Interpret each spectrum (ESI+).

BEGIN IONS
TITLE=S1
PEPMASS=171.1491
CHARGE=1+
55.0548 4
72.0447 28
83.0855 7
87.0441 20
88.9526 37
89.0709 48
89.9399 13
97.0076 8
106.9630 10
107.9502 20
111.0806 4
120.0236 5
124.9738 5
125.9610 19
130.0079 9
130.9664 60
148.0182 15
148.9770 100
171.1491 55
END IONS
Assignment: Best ion formula, uncertain: C9H19N2O+. Some main peaks are unassigned, so the spectrum may be mixed. Eluted at 167 s.

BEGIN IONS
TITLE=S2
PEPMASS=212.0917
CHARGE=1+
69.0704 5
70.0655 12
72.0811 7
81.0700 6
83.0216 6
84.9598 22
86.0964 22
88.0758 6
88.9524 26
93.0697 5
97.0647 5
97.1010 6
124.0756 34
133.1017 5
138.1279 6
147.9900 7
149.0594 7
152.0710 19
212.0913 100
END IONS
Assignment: Best ion formula, uncertain: C10H14NO4+. Confidence 0.73. Eluted at 168 s.
Possible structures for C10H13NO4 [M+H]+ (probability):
  Farinomalein, CC(C)C1=CC(=O)N(CCC(=O)O)C1=O, p=13%
  CC(=O)OC(C)C(O)C=Cc1cocn1 (in silico), p=3%
  something else, p=84%
Annotated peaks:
  69.0704: C5H9+
  70.0655: C4H8N+
  72.0811: C4H10N+
  81.0700: C6H9+
  88.0758: C4H10NO+
  93.0697: C7H9+
  97.0647: C6H9O+
  97.1010: C7H13+
  124.0756: C7H10NO+ (loss of C3H4O3)
  149.0594: C9H9O2+ (loss of CH5NO2)
  152.0710: C8H10NO2+ (loss of C2H4O2)
  212.0913: precursor

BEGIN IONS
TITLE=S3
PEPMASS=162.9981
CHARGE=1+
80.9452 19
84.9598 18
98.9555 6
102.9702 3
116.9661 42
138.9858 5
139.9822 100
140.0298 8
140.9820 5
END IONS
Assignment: Likely inorganic or metal-containing ion. Confidence 0.80. Eluted at 148 s.

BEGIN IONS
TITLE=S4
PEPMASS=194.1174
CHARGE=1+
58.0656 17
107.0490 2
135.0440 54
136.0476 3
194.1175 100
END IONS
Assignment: Tentatively (4-carboxyphenyl)methyl-trimethylazanium, C[N+](C)(C)Cc1ccc(C(=O)O)cc1 (C11H16NO2, [M]+). Confidence 0.58. Eluted at 162 s.
Possible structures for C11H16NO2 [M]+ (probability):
  (4-carboxyphenyl)methyl-trimethylazanium, C[N+](C)(C)Cc1ccc(C(=O)O)cc1, p=58%
  (3-carboxyphenyl)methyl-trimethylazanium, C[N+](C)(C)Cc1cccc(C(=O)O)c1, p=6%
  something else, p=36%
Annotated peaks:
  58.0656: C3H8N+
  107.0490: C7H7O+ (loss of C4H9NO)
  135.0440: C8H7O2+ (loss of C3H9N)
  194.1175: precursor

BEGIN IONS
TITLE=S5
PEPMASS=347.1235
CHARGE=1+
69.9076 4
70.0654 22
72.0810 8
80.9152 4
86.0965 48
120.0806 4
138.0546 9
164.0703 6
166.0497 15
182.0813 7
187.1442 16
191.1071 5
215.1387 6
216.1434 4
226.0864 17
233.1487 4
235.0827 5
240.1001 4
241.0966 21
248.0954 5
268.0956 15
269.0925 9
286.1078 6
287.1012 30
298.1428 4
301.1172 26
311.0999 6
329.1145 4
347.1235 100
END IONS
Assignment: Best ion formula, uncertain: C17H19N2O6+. Confidence 0.78. Eluted at 164 s.
Annotated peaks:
  70.0654: C4H8N+
  72.0810: C4H10N+
  86.0965: C5H12N+
  120.0806: C8H10N+
  138.0546: C7H8NO2+
  164.0703: C9H10NO2+
  166.0497: C8H8NO3+
  182.0813: C9H12NO3+
  191.1071: C12H15O2+
  226.0864: C14H12NO2+
  241.0966: C14H13N2O2+
  248.0954: C16H12N2O+•
  269.0925: C15H13N2O3+ (loss of C2H6O3)
  286.1078: C16H16NO4+ (loss of CH3NO2)
  301.1172: C16H17N2O4+ (loss of CH2O2)
  347.1235: precursor

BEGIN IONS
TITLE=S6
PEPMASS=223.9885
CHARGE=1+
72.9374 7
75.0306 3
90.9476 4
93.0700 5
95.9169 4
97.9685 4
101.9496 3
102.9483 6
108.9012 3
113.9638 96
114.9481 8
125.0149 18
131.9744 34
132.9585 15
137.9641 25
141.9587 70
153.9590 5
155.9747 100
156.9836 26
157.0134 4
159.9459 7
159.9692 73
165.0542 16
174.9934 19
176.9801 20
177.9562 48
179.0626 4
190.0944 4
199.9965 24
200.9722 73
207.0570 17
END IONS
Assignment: Likely inorganic or metal-containing ion. Confidence 0.80. Eluted at 158 s.

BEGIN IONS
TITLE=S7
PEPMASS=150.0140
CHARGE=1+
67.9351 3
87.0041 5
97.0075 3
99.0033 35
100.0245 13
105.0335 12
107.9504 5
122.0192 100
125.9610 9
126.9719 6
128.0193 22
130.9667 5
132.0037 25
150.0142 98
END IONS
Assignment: Neutral losses: H2O to 132.0037, CO to 122.0192. Eluted at 150 s.

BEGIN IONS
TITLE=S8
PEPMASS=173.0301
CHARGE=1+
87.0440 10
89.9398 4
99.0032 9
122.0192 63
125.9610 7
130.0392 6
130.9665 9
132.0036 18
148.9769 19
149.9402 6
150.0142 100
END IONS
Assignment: Likely inorganic or metal-containing ion. A better scan would help confirm this. Confidence 0.78. Eluted at 171 s.

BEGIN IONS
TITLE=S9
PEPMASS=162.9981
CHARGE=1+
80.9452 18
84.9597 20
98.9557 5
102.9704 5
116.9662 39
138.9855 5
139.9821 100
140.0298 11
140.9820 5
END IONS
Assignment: Likely inorganic or metal-containing ion. Confidence 0.80. Eluted at 159 s.

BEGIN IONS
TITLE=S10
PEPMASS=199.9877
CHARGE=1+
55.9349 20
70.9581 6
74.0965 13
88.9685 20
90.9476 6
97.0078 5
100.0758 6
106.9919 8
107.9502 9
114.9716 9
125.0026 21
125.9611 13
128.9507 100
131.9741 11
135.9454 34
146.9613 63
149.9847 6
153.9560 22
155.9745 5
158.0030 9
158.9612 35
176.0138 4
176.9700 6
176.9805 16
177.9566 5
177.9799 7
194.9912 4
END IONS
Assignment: Likely inorganic or metal-containing ion. Confidence 0.80. Eluted at 153 s.

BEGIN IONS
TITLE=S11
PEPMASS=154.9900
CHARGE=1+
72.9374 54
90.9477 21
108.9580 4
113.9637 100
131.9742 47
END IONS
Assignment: Likely inorganic or metal-containing ion. Confidence 0.80. Eluted at 150 s.

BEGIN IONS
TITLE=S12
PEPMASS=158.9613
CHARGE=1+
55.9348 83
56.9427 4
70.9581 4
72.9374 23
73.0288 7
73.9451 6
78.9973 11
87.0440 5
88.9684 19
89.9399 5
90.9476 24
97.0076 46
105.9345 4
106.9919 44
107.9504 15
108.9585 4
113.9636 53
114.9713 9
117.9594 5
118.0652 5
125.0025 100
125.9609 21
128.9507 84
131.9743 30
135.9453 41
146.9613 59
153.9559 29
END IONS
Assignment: Likely inorganic or metal-containing ion. Confidence 0.80. Eluted at 168 s.

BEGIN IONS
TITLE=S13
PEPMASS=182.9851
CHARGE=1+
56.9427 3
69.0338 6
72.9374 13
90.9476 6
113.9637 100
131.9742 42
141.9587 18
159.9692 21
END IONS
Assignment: Likely inorganic or metal-containing ion. Confidence 0.80. Eluted at 162 s.

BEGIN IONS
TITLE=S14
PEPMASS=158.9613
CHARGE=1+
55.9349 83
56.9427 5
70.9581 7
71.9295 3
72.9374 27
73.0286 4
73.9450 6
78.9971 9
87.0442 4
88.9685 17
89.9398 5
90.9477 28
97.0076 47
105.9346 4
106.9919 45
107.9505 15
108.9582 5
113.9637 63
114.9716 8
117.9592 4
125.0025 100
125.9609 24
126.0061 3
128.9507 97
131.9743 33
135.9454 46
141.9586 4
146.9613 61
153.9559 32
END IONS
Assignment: Likely inorganic or metal-containing ion. Confidence 0.80. Eluted at 146 s.

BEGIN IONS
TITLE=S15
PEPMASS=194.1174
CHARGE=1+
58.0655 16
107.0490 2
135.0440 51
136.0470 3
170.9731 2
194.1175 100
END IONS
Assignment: Tentatively (4-carboxyphenyl)methyl-trimethylazanium, C[N+](C)(C)Cc1ccc(C(=O)O)cc1 (C11H16NO2, [M]+). Confidence 0.58. Eluted at 151 s.
Possible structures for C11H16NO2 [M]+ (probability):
  (4-carboxyphenyl)methyl-trimethylazanium, C[N+](C)(C)Cc1ccc(C(=O)O)cc1, p=58%
  (3-carboxyphenyl)methyl-trimethylazanium, C[N+](C)(C)Cc1cccc(C(=O)O)c1, p=6%
  something else, p=36%
Annotated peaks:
  58.0655: C3H8N+
  107.0490: C7H7O+ (loss of C4H9NO)
  135.0440: C8H7O2+ (loss of C3H9N)
  194.1175: precursor

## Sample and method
Source: Mus musculus
MS platform: Q Exactive
Preparation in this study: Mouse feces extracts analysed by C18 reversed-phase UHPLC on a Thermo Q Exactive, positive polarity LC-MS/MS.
Medium: high-fat diet
Material: feces
Title: SEED - Fpr1
MassIVE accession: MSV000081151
